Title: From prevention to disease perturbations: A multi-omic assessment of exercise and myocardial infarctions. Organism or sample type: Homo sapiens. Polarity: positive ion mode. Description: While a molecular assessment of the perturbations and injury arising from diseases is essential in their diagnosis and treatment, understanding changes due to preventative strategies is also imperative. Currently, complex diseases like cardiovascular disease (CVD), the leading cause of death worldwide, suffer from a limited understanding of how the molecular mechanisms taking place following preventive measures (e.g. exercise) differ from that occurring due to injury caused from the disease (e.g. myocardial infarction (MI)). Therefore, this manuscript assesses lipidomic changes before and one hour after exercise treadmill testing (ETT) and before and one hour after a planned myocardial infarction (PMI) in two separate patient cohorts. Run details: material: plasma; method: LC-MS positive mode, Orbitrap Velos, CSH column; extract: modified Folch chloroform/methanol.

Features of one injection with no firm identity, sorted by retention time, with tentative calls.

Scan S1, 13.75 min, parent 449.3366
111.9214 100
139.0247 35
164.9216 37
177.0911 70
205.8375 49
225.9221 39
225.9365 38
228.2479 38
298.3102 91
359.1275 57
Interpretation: Tentative composition C26H45N2O4+. This scan alone may not settle the call.

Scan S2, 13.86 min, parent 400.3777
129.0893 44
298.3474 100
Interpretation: Tentative composition C24H50NO3+.
Annotated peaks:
298.3474 C20H44N+

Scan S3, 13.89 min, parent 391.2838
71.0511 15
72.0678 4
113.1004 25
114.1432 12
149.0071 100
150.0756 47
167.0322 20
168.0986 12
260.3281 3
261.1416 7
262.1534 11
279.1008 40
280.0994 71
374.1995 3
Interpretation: Composition C24H39O4+; not identified further. This scan alone may not settle the call. Much of the strong signal is not assigned to this ion.

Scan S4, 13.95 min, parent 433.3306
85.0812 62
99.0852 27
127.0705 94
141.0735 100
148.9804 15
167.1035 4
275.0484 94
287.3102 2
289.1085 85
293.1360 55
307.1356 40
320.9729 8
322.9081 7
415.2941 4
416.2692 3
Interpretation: Tentative composition C27H45O4+. This scan alone may not settle the call. Much of the strong signal is not assigned to this ion.

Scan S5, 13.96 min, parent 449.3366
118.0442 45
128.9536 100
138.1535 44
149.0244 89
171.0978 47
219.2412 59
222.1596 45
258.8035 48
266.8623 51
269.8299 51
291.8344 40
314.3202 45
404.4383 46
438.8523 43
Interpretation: Tentative composition C26H45N2O4+. This scan alone may not settle the call.

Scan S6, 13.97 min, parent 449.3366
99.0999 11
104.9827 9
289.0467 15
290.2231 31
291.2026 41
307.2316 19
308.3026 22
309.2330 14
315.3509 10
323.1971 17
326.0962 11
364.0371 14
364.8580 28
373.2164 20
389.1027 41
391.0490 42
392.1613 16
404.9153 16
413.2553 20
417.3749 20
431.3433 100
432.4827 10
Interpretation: Tentative composition C26H45N2O4+. This scan alone may not settle the call. Much of the strong signal is not assigned to this ion.

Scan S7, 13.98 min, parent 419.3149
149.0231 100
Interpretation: Tentatively Octyl decyl phthalate, CCCCCCCCCCOC(=O)c1ccccc1C(=O)OCCCCCCCC or a related isomer (C26H42O4, [M+H]+). Class: Benzene and substituted derivatives.
Annotated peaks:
149.0231 C8H5O3+
Possible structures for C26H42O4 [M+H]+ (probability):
Diisononyl phthalate, CC(C)CCCCCCOC(=O)c1ccccc1C(=O)OCCCCCCC(C)C, p=0.30
CCCCC(C)COC(=O)c1ccccc1C(=O)OCCC(C)CC(C)CCCC, p=0.07
Dinonyl phthalate, CCCCCCCCCOC(=O)c1ccccc1C(=O)OCCCCCCCCC, p=0.05
Octyl decyl phthalate, CCCCCCCCCCOC(=O)c1ccccc1C(=O)OCCCCCCCC, p=0.05
2-O-butan-2-yl 1-O-tetradecyl benzene-1,2-dicarboxylate, CCCCCCCCCCCCCCOC(=O)c1ccccc1C(=O)OC(C)CC, p=0.05
something else, p=0.48

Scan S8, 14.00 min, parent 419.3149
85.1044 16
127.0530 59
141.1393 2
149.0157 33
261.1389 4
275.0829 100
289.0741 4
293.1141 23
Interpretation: Tentative composition C26H43O4+. This scan alone may not settle the call. Much of the strong signal is not assigned to this ion.

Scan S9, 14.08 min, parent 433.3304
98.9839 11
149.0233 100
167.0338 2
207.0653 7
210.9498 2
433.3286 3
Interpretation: Ion C27H45O4+, likely [M+H]+ of C27H44O4; structure open. Class: Benzene and substituted derivatives.
Annotated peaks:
149.0233 C8H5O3+
207.0653 C11H11O4+
433.3286 C27H45O4+ precursor
Possible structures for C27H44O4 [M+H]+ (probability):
2-O-decyl 1-O-nonyl benzene-1,2-dicarboxylate, CCCCCCCCCCOC(=O)c1ccccc1C(=O)OCCCCCCCCC, p=0.10
something else, p=0.90

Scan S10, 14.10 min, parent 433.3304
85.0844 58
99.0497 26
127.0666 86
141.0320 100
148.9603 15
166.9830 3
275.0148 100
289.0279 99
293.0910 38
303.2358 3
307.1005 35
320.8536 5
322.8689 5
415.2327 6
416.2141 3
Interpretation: Tentative composition C27H45O4+. This scan alone may not settle the call. Much of the strong signal is not assigned to this ion.

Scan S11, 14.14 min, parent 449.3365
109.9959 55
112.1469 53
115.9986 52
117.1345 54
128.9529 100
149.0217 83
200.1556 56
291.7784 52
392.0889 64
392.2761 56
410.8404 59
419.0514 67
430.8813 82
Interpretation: Tentative composition C26H45N2O4+. This scan alone may not settle the call.

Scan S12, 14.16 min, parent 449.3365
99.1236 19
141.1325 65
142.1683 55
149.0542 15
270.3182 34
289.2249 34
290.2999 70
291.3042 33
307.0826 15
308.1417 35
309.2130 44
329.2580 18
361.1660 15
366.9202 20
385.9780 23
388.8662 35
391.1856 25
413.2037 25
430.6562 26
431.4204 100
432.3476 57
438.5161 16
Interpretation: Tentative composition C26H45N2O4+. This scan alone may not settle the call. Much of the strong signal is not assigned to this ion.

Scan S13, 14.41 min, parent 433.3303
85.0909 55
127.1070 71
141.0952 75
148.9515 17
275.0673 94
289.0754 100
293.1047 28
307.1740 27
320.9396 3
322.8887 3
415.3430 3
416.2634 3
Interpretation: Tentative composition C27H45O4+. This scan alone may not settle the call. Much of the strong signal is not assigned to this ion.

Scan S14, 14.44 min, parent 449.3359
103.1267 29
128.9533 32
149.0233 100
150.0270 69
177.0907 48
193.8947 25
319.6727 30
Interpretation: Tentative composition C26H45N2O4+.

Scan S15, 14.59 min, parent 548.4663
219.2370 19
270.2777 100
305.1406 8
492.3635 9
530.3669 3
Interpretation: Tentative composition C34H62NO4+.
Annotated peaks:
270.2777 C17H36NO+

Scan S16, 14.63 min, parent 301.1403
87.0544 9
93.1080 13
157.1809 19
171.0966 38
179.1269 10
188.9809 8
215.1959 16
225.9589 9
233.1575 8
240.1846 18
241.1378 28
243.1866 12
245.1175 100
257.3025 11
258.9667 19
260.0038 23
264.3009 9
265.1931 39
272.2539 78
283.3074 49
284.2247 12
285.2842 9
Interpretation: Tentative composition C16H22NaO4+.

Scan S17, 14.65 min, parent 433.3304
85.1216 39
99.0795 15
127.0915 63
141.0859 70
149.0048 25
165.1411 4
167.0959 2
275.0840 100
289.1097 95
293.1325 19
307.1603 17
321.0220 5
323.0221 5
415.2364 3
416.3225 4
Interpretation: Tentative composition C27H45O4+. This scan alone may not settle the call. Much of the strong signal is not assigned to this ion.

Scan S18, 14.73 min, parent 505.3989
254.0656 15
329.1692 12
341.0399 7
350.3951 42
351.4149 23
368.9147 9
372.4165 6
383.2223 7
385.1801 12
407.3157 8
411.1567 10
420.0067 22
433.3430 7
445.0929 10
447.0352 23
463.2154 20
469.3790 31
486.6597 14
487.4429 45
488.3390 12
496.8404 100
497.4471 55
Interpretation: Tentative composition C30H53N2O4+. This scan alone may not settle the call. Much of the strong signal is not assigned to this ion.

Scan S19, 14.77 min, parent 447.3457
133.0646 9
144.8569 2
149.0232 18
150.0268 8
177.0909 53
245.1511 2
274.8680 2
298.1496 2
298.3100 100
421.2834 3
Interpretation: Tentative composition C28H47O4+. This scan alone may not settle the call.

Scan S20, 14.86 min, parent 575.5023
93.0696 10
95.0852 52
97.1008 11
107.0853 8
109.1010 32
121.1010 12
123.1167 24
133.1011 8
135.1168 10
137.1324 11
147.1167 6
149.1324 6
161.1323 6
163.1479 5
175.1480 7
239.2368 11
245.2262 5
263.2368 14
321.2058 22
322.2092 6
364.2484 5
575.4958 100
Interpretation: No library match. Tentative formulas, best first: C37H67O4+, score 0.88. Under C37H67O4+: peaks explained: 321.2058 C19H29O4+, 263.2368 C18H31O+, 245.2262 C18H29+, 239.2368 C16H31O+, 175.1480 C13H19+, 163.1479 C12H19+, 161.1323 C12H17+, 149.1324 C11H17+, 147.1167 C11H15+, 137.1324 C10H17+, 135.1168 C10H15+, 133.1011 C10H13+, 123.1167 C9H15+, 121.1010 C9H13+, 109.1010 C8H13+, 107.0853 C8H11+, 97.1008 C7H13+, 95.0852 C7H11+, 93.0696 C7H9+.

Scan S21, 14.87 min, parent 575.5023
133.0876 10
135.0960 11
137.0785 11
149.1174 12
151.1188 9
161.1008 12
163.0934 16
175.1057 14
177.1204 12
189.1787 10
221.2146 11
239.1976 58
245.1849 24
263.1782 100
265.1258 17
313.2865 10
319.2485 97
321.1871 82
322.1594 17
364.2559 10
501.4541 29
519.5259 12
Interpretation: Composition C37H67O4+; not identified further. This scan alone may not settle the call.

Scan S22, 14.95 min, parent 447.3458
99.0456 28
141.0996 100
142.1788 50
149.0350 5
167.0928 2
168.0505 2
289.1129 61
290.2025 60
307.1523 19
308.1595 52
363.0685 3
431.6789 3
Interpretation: Tentative composition C28H47O4+. This scan alone may not settle the call. Much of the strong signal is not assigned to this ion.
